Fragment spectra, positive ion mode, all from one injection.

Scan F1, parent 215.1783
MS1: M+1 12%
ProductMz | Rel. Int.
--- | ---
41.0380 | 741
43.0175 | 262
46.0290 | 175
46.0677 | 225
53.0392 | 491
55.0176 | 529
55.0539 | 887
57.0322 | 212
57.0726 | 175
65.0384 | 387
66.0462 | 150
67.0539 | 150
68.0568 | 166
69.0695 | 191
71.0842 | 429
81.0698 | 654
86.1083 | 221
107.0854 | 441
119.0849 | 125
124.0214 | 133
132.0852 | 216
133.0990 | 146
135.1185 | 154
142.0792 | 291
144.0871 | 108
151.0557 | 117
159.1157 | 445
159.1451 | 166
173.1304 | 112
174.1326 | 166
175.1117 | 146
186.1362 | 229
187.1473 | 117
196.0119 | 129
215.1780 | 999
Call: Mass differences fit C2H4 to 187.1473, C3H6 to 173.1304, C4H8 to 159.1157. Best ion formula, uncertain: C16H23+. Estimated probability 0.57. RT 10.8 min. Collision energy 20.

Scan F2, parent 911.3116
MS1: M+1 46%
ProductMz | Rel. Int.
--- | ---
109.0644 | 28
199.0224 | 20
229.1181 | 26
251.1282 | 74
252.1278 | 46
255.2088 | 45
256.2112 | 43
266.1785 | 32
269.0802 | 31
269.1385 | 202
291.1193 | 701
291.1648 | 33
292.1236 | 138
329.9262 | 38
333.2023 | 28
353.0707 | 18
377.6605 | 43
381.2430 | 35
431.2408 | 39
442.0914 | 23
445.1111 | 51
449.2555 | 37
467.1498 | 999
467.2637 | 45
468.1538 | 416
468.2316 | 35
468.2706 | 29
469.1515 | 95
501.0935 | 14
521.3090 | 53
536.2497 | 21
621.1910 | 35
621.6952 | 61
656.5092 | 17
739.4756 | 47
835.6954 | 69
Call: Best ion formula, uncertain: C40H56NaO22+. Estimated probability 0.63. RT 10.8 min. Collision energy 20.

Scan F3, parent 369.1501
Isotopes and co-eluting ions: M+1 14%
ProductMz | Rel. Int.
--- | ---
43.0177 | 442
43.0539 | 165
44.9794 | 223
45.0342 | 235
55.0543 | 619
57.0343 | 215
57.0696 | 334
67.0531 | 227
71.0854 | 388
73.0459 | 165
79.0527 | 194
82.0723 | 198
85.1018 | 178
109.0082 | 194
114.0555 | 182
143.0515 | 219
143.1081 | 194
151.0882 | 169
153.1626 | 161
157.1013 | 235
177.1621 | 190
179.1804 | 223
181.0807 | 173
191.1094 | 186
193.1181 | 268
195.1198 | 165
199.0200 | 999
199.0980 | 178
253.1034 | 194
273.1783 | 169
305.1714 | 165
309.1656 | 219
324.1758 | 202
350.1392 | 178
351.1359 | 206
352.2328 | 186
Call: Mass differences fit C6H8O6 to 193.1181. Best ion formula, uncertain: C16H26NaO8+. Estimated probability 0.57. RT 10.8 min. Collision energy 20.

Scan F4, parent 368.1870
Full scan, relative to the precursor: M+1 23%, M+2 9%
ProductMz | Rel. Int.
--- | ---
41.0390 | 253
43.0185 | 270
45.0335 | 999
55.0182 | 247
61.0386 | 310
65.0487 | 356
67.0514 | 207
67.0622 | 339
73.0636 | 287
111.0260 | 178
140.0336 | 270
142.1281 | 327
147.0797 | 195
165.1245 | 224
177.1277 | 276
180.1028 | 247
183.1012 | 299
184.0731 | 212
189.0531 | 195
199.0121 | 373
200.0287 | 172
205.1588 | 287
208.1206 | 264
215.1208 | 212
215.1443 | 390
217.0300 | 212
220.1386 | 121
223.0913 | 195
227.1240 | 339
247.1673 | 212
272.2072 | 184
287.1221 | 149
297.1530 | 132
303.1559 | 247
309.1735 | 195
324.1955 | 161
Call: By mass alone: 140.0336 C6H6NO3+, 45.0335 C2H5O+, 41.0390 C3H5+. No confident formula. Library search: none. RT 10.8 min. Collision energy 20.

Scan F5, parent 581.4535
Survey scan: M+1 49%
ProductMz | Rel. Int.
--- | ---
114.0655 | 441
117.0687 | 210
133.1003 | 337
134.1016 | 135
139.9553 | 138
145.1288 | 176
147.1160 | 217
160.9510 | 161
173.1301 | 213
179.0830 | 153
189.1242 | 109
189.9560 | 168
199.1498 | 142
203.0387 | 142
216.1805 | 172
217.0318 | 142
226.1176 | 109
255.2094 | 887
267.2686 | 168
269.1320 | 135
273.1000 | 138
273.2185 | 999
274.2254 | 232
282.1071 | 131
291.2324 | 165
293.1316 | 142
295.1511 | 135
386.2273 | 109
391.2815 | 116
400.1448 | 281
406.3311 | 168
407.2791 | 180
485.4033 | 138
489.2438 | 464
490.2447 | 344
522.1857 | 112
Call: By mass alone: 147.1160 C11H15+, 133.1003 C10H13+, 114.0655 C4H8N3O+. No confident formula. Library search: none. RT 10.9 min. Collision energy 20.

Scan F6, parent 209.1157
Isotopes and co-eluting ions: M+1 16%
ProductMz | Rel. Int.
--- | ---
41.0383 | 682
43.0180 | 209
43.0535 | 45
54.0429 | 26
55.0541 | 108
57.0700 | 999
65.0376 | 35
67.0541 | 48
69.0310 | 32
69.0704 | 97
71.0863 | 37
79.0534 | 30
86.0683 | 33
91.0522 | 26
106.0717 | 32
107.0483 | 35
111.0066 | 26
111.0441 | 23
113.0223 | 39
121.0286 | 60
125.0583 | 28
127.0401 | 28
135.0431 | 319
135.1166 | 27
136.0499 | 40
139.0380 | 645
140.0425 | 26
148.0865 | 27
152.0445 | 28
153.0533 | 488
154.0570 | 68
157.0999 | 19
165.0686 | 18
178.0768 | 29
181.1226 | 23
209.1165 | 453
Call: Mass differences fit C4H8 to 153.0533. Ion C12H17O3+, likely [M+H]+ of C12H16O3; structure open. Estimated probability 0.73. RT 10.9 min. Collision energy 20.

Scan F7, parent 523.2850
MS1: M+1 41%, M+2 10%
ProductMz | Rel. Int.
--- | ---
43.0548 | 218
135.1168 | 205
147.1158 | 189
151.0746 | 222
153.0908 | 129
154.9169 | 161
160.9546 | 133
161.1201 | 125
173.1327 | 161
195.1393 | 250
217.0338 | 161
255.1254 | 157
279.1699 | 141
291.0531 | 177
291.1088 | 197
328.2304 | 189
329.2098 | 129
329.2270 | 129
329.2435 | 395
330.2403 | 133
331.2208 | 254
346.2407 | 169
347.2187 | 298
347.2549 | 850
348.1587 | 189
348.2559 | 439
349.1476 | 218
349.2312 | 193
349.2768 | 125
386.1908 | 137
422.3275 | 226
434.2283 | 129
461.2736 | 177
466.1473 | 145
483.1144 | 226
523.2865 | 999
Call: Mass differences fit C6H8O6 to 347.2549. Best ion formula, uncertain: C26H44NaO9+. This scan alone may not settle the call. RT 10.9 min. Collision energy 20.

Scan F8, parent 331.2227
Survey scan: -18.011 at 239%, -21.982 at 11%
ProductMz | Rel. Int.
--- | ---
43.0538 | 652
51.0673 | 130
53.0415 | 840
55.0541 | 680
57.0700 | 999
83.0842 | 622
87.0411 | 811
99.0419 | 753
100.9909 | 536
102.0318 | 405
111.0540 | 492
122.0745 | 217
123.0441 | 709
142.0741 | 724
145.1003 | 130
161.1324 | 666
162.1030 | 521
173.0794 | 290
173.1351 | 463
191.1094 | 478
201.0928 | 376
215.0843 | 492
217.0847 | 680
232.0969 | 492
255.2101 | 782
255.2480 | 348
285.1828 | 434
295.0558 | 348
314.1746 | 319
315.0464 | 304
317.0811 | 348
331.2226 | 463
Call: Best ion formula, uncertain: C16H31N2O5+. This ion alone may not settle the call. Some main peaks are unassigned, so the spectrum may be mixed. RT 10.9 min. Collision energy 20.

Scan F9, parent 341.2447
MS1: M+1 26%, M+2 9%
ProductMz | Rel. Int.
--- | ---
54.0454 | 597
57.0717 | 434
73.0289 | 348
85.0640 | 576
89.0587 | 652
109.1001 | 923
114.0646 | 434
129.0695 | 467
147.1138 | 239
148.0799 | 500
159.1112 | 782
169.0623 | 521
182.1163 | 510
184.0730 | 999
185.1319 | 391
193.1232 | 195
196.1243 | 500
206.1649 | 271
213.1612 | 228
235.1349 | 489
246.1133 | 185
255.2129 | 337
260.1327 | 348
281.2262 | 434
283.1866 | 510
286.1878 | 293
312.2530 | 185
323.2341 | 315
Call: Mass differences fit H2O to 323.2341. By mass alone: 129.0695 C10H9+. No confident formula. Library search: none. RT 10.9 min. Collision energy 20.

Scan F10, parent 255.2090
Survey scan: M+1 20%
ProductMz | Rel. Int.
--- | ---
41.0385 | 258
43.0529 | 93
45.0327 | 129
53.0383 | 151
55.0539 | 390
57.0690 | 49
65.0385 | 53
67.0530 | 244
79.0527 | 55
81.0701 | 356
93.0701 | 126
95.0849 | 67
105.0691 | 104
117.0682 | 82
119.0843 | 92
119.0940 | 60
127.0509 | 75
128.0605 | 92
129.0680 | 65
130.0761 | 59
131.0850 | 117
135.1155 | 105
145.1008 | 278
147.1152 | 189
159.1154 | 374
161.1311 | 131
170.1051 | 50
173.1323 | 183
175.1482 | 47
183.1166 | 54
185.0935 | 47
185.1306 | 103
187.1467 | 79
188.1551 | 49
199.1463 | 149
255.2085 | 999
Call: Mass differences fit C4H8 to 199.1463, C5H8 to 187.1467. Ion C19H27+, likely [M+H-H2O]+ of C19H28O; structure open. This ion alone may not settle the call. Estimated probability 0.74. RT 10.9 min. Collision energy 20.

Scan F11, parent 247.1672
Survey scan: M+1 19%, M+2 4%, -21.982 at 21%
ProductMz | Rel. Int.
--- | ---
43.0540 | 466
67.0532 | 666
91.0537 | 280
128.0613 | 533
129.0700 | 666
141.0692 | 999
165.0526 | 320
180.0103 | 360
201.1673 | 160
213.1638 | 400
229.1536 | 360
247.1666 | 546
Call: By mass alone: 91.0537 C7H7+, 43.0540 C3H7+. Commonly read as 91.0537 (benzyl or tropylium), though other structures fit. No confident formula. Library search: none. RT 11.0 min. Collision energy 20.

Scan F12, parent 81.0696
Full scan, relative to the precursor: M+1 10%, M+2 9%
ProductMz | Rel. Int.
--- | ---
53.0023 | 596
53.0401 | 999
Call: The ion is C6H9+. May be an in-source fragment. Some main peaks are unassigned, so the spectrum may be mixed. RT 11.0 min. Collision energy 20.

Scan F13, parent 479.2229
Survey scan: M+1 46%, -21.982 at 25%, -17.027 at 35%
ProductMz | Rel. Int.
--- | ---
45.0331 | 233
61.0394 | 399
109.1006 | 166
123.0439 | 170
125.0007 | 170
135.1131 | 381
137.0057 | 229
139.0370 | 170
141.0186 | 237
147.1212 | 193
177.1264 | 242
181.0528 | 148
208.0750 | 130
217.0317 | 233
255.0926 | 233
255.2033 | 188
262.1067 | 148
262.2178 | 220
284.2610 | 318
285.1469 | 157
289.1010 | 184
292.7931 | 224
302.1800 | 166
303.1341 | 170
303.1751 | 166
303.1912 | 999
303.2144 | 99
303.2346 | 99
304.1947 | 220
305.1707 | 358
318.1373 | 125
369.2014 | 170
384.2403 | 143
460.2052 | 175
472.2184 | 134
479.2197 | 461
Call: Mass differences fit C6H8O6 to 303.1912. By mass alone: 123.0439 C7H7O2+, 109.1006 C8H13+, 45.0331 C2H5O+. No confident formula. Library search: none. RT 11.0 min. Collision energy 20.

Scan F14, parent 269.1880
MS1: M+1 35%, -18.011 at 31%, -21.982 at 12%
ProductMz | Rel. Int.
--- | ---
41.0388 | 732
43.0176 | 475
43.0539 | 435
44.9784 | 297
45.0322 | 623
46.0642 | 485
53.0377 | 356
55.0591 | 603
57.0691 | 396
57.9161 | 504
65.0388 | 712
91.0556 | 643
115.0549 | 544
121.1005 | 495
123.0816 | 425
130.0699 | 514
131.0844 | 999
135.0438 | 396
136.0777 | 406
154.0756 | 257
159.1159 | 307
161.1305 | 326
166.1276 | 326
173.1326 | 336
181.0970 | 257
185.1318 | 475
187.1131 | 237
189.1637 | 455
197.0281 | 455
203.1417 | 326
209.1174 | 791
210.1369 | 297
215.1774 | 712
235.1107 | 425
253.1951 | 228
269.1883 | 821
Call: Best ion formula, uncertain: C19H25O+. This scan alone may not settle the call. RT 11.0 min. Collision energy 20.

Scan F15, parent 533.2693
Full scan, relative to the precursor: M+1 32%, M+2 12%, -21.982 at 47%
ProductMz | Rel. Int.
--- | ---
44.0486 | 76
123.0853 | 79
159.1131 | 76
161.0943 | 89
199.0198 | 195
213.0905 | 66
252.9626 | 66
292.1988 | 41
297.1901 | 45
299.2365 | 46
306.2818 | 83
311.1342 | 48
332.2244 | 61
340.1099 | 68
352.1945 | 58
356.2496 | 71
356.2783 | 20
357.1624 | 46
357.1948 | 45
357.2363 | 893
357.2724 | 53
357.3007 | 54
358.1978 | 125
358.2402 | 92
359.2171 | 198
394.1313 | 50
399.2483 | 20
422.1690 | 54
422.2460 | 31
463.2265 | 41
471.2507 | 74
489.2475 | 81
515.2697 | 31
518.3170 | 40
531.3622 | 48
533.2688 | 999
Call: Best ion formula, uncertain: C27H42NaO9+. RT 11.0 min. Collision energy 20.

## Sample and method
Species: Homo sapiens
Instrument: Bruker TIMS tof MS
Preparation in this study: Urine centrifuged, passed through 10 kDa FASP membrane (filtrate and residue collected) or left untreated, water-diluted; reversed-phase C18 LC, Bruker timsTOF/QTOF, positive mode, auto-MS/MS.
Extract: FASP residue (concentrate)
Material: urine
Sample metadata: chromatography: Reversed phase; Bruker Intensity Solo 1.8 C18-2 (2.1 × 100 mm 1.8 μm 90 Å)
Dataset: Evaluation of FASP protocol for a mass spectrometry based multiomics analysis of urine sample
